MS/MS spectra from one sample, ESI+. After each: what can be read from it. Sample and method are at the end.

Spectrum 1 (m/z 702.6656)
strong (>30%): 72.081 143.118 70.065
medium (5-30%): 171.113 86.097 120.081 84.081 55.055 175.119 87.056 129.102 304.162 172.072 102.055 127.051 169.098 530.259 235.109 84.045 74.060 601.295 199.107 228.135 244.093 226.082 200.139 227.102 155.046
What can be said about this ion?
Low-mass fragments fit 172.072 C6H10N3O3+, 171.113 C8H15N2O2+, 143.118 C7H15N2O+, 129.102 C6H13N2O+, 127.051 C5H7N2O2+, 120.081 C8H10N+, 102.055 C4H8NO2+, 87.056 C3H7N2O+, 86.097 C5H12N+, 84.045 C4H6NO+, 74.060 C3H8NO+, 72.081 C4H10N+, 70.065 C4H8N+, 55.055 C4H7+. Commonly read as 120.081 (phenylalanine immonium), 86.097 (leucine or isoleucine immonium), 70.065 (proline immonium), though other structures fit. No confident formula. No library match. The spectrum may be mixed. Observed at 462 s. Energy setting: 30.

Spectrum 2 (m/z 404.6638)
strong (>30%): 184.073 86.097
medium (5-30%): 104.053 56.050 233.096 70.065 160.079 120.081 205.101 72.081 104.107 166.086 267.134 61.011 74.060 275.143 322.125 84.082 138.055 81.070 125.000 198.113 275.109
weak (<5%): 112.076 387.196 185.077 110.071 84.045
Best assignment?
Low-mass fragments fit 138.055 C7H8NO2+, 120.081 C8H10N+, 104.107 C5H14NO+, 86.097 C5H12N+, 81.070 C6H9+, 74.060 C3H8NO+, 72.081 C4H10N+, 70.065 C4H8N+, 56.050 C3H6N+. Commonly read as 120.081 (phenylalanine immonium), 70.065 (proline immonium), though other structures fit. No confident formula. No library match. Observed at 461 s. Energy setting: 30.

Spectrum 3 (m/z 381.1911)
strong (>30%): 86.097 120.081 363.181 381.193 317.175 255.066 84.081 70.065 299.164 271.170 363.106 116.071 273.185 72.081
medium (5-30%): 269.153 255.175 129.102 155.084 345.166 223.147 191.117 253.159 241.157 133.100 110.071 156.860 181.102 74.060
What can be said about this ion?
Losses from the precursor: H2O to 363.181, CH2O2 + H2O to 317.175. Low-mass fragments fit 129.102 C6H13N2O+, 120.081 C8H10N+, 116.071 C5H10NO2+, 110.071 C5H8N3+, 86.097 C5H12N+, 84.081 C5H10N+, 74.060 C3H8NO+, 72.081 C4H10N+, 70.065 C4H8N+. Commonly read as 120.081 (phenylalanine immonium), 110.071 (histidine immonium), 86.097 (leucine or isoleucine immonium), though other structures fit. No confident formula. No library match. Observed at 461 s. Energy setting: 30.

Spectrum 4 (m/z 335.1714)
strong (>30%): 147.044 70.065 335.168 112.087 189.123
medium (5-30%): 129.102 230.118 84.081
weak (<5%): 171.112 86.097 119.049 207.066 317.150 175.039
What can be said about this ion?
Ion C16H23N4O4+, likely [M+H]+ of C16H22N4O4; structure open. The spectrum may be mixed. Observed at 466 s. Energy setting: 30.
Assigned peaks: 70.065 C4H8N+; 84.081 C5H10N+; 112.087 C5H10N3+; 129.102 C6H13N2O+; 147.044 C9H7O2+; 171.112 C8H15N2O2+; 189.123 C8H17N2O3+; 230.118 C14H16NO2+; 335.168 C16H23N4O4+ (precursor)

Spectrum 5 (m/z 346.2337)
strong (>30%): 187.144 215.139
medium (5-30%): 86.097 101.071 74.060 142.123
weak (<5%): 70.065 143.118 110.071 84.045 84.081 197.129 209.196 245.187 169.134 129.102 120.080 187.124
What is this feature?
[M+H]+ of C16H31N3O5; a weak lead is Thr-Leu-Ile, CCC(C)C(NC(=O)C(CC(C)C)NC(=O)C(N)C(C)O)C(=O)O or something close to it. Likely class: Polypeptides. Observed at 467 s. Energy setting: 30.
Assigned peaks: 70.065 C4H8N+; 74.060 C3H8NO+; 86.097 C5H12N+; 101.071 C4H9N2O+; 142.123 C8H16NO+; 143.118 C7H15N2O+; 187.144 C9H19N2O2+; 215.139 C10H19N2O3+
Ranked candidates for C16H31N3O5 [M+H]+: Thr-Ile-Ile, CCC(C)C(NC(=O)C(NC(=O)C(N)C(C)O)C(C)CC)C(=O)O: 0.13; Thr-Ile-Leu, CCC(C)C(NC(=O)C(N)C(C)O)C(=O)NC(CC(C)C)C(=O)O: 0.07; Thr-Leu-Ile, CCC(C)C(NC(=O)C(CC(C)C)NC(=O)C(N)C(C)O)C(=O)O: 0.05; not listed: 0.75

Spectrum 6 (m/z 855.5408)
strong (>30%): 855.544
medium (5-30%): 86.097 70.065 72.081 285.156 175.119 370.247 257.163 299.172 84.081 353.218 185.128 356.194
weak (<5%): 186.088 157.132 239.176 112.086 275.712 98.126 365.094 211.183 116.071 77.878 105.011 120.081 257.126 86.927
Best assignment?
Low-mass fragments fit 120.081 C8H10N+, 116.071 C5H10NO2+, 86.097 C5H12N+, 84.081 C5H10N+, 72.081 C4H10N+, 70.065 C4H8N+. Commonly read as 86.097 (leucine or isoleucine immonium), 84.081 (lysine or pipecolate immonium), 70.065 (proline immonium), though other structures fit. No confident formula. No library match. Observed at 461 s. Energy setting: 30.

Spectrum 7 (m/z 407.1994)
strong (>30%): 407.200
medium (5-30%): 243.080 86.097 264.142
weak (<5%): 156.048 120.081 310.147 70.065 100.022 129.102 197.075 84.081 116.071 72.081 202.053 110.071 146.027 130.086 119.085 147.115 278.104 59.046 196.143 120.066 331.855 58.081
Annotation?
Low-mass fragments fit 130.086 C6H12NO2+, 129.102 C6H13N2O+, 120.081 C8H10N+, 119.085 C9H11+, 116.071 C5H10NO2+, 110.071 C5H8N3+, 86.097 C5H12N+, 84.081 C5H10N+, 72.081 C4H10N+, 70.065 C4H8N+. Commonly read as 120.081 (phenylalanine immonium), 86.097 (leucine or isoleucine immonium), 84.081 (lysine or pipecolate immonium), though other structures fit. Candidate ion formulas, none certain: C21H31N2O4S+ 0.29. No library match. Observed at 467 s. Energy setting: 30.

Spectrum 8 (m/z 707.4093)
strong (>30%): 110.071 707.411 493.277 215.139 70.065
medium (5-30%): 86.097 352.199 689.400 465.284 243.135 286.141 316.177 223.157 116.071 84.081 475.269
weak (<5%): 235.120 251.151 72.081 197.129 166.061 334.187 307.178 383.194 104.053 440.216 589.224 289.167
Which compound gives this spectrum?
Tentative composition C33H55N8O9+. Observed at 468 s. Energy setting: 30.
Assigned peaks: 70.065 C4H8N+; 72.081 C4H10N+; 84.081 C5H10N+; 86.097 C5H12N+; 110.071 C5H8N3+; 116.071 C5H10NO2+; 215.139 C10H19N2O3+; 235.120 C11H15N4O2+; 251.151 C12H19N4O2+; 352.199 C16H26N5O4+; 475.269 C27H39O7+; 493.277 C23H37N6O6+; 689.400 C33H53N8O8+ (H2O lost); 707.411 C33H55N8O9+ (precursor)

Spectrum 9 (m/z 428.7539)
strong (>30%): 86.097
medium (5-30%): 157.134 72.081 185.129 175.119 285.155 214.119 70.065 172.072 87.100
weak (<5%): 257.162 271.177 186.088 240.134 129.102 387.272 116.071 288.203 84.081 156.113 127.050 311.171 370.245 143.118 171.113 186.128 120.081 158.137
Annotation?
Low-mass fragments fit 172.072 C6H10N3O3+, 157.134 C8H17N2O+, 86.097 C5H12N+, 72.081 C4H10N+, 70.065 C4H8N+. Commonly read as 86.097 (leucine or isoleucine immonium), though other structures fit. No confident formula. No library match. The spectrum may be mixed. Observed at 460 s. Energy setting: 30.

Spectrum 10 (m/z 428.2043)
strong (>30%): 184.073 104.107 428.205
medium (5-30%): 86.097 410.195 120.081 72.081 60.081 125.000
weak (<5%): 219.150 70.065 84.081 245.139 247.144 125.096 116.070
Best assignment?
Likely the lipid LPC 9:1;O2 (C17H34NO9P, [M+H]+). Observed at 466 s. Energy setting: 30.
Assigned peaks: 60.081 C3H10N+; 70.065 C4H8N+; 72.081 C4H10N+; 86.097 C5H12N+; 104.107 C5H14NO+; 120.081 C8H10N+; 125.000 C2H6O4P+; 184.073 C5H15NO4P+; 410.195 C17H33NO8P+ (H2O lost); 428.205 C17H35NO9P+ (precursor)

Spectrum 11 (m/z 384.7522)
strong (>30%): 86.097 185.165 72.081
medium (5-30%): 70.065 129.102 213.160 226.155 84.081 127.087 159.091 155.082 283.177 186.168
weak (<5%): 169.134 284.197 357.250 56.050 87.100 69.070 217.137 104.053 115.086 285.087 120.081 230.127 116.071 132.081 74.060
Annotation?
Low-mass fragments fit 155.082 C7H11N2O2+, 129.102 C6H13N2O+, 127.087 C6H11N2O+, 86.097 C5H12N+, 84.081 C5H10N+, 72.081 C4H10N+, 70.065 C4H8N+. Commonly read as 86.097 (leucine or isoleucine immonium), 70.065 (proline immonium), though other structures fit. No confident formula. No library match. Observed at 465 s. Energy setting: 30.

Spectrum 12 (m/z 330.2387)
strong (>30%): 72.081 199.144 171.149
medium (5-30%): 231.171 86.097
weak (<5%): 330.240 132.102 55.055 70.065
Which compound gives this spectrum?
Ion C16H32N3O4+, likely [M+H]+ of C16H31N3O4; structure open. Observed at 462 s. Energy setting: 30.
Assigned peaks: 72.081 C4H10N+; 86.097 C5H12N+; 171.149 C9H19N2O+; 199.144 C10H19N2O2+; 231.171 C11H23N2O3+ (C5H9NO lost); 330.240 C16H32N3O4+ (precursor)
Ranked candidates for C16H31N3O4 [M+H]+: Val-Val-Leu, CC(C)CC(NC(=O)C(NC(=O)C(N)C(C)C)C(C)C)C(=O)O: 0.29; Val-Val-Ile, CCC(C)C(NC(=O)C(NC(=O)C(N)C(C)C)C(C)C)C(=O)O: 0.18; not listed: 0.53

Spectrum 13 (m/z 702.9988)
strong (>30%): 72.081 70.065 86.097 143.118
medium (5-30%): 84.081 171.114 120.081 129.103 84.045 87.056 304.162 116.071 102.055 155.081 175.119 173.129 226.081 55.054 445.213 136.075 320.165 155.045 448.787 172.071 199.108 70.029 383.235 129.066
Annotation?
Low-mass fragments fit 173.129 C8H17N2O2+, 143.118 C7H15N2O+, 136.075 C8H10NO+, 129.103 C6H13N2O+, 129.066 C5H9N2O2+, 120.081 C8H10N+, 116.071 C5H10NO2+, 102.055 C4H8NO2+, 86.097 C5H12N+, 84.081 C5H10N+, 72.081 C4H10N+, 70.065 C4H8N+, 70.029 C3H4NO+, 55.054 C4H7+. Commonly read as 120.081 (phenylalanine immonium), 86.097 (leucine or isoleucine immonium), 84.081 (lysine or pipecolate immonium), though other structures fit. No confident formula. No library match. The spectrum may be mixed. Observed at 463 s. Energy setting: 30.

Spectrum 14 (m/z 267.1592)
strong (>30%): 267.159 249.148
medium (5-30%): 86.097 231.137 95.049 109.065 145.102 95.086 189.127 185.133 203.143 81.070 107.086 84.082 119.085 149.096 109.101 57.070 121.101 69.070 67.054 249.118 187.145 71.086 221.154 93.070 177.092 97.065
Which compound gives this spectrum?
Losses from the precursor: H2O to 249.148, 2 H2O to 231.137, CH2O2 + H2O to 203.143, C6H10O4 to 121.101. Low-mass fragments fit 149.096 C10H13O+, 145.102 C11H13+, 121.101 C9H13+, 119.085 C9H11+, 109.101 C8H13+, 109.065 C7H9O+, 107.086 C8H11+, 97.065 C6H9O+, 95.086 C7H11+, 95.049 C6H7O+, 93.070 C7H9+, 86.097 C5H12N+, 81.070 C6H9+, 71.086 C5H11+, 69.070 C5H9+, 67.054 C5H7+, 57.070 C4H9+. Commonly read as 86.097 (leucine or isoleucine immonium), though other structures fit. No confident formula. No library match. Observed at 461 s. Energy setting: 30.

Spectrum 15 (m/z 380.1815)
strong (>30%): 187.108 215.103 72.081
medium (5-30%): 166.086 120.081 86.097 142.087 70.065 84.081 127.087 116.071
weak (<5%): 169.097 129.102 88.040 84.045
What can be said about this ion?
[M+H]+ of C18H25N3O6; a weak lead is Asp-Val-Phe, CC(C)C(NC(=O)C(N)CC(=O)O)C(=O)NC(Cc1ccccc1)C(=O)O or something close to it. Likely class: Polypeptides. Observed at 464 s. Energy setting: 30.
Assigned peaks: 70.065 C4H8N+; 72.081 C4H10N+; 84.081 C5H10N+; 86.097 C5H12N+; 116.071 C5H10NO2+; 120.081 C8H10N+; 127.087 C6H11N2O+; 142.087 C7H12NO2+; 166.086 C9H12NO2+; 169.097 C8H13N2O2+; 187.108 C8H15N2O3+; 215.103 C9H15N2O4+
Ranked candidates for C18H25N3O6 [M+H]+: Asp-Val-Phe, CC(C)C(NC(=O)C(N)CC(=O)O)C(=O)NC(Cc1ccccc1)C(=O)O: 0.68; not listed: 0.32

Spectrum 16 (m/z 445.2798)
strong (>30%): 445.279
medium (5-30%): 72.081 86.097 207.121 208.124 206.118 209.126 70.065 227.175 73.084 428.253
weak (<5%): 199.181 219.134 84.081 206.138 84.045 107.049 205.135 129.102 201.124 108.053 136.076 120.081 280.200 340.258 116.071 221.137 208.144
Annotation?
Losses from the precursor: NH3 to 428.253. Low-mass fragments fit 136.076 C8H10NO+, 129.102 C6H13N2O+, 120.081 C8H10N+, 116.071 C5H10NO2+, 107.049 C7H7O+, 86.097 C5H12N+, 84.081 C5H10N+, 84.045 C4H6NO+, 72.081 C4H10N+, 70.065 C4H8N+. Commonly read as 86.097 (leucine or isoleucine immonium), 84.081 (lysine or pipecolate immonium), 70.065 (proline immonium), though other structures fit. Candidate ion formulas, none certain: C24H37N4O4+ 0.32. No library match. Observed at 464 s. Energy setting: 30.

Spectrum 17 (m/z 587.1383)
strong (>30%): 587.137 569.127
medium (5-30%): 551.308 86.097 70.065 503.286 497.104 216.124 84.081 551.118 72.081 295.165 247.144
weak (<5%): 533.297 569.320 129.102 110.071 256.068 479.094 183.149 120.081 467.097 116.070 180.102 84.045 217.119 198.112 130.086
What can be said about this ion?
Losses from the precursor: H2O to 569.127, 2 H2O to 551.118. Low-mass fragments fit 130.086 C6H12NO2+, 129.102 C6H13N2O+, 120.081 C8H10N+, 116.070 C5H10NO2+, 110.071 C5H8N3+, 86.097 C5H12N+, 84.081 C5H10N+, 84.045 C4H6NO+, 72.081 C4H10N+, 70.065 C4H8N+. Commonly read as 86.097 (leucine or isoleucine immonium), 84.081 (lysine or pipecolate immonium), 70.065 (proline immonium), though other structures fit. No confident formula. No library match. Observed at 469 s. Energy setting: 30.

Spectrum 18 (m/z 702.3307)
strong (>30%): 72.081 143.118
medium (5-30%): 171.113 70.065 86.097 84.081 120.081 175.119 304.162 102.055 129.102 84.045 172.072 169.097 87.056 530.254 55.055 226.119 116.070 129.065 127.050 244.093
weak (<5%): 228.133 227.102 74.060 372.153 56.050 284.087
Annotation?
Low-mass fragments fit 172.072 C6H10N3O3+, 171.113 C8H15N2O2+, 169.097 C8H13N2O2+, 143.118 C7H15N2O+, 129.102 C6H13N2O+, 127.050 C5H7N2O2+, 120.081 C8H10N+, 102.055 C4H8NO2+, 87.056 C3H7N2O+, 86.097 C5H12N+, 84.081 C5H10N+, 84.045 C4H6NO+, 72.081 C4H10N+, 70.065 C4H8N+, 55.055 C4H7+. Commonly read as 86.097 (leucine or isoleucine immonium), 70.065 (proline immonium), though other structures fit. No confident formula. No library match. The spectrum may be mixed. Observed at 462 s. Energy setting: 30.

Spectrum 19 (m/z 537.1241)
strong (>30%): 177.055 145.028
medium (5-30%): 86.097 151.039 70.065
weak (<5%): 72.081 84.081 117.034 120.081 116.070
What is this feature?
Tentative composition C24H25O14+. Observed at 465 s. Energy setting: 30.
Assigned peaks: 145.028 C9H5O2+; 151.039 C8H7O3+; 177.055 C10H9O3+

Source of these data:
Instrument: Thermo Q Exactive Orbitrap
This injection: run type: pooled QC; chromatography: Reversed phase; Thermo Hypersil GOLD aQ (100 x 2.1mm,1.9um); material: Feces
Study: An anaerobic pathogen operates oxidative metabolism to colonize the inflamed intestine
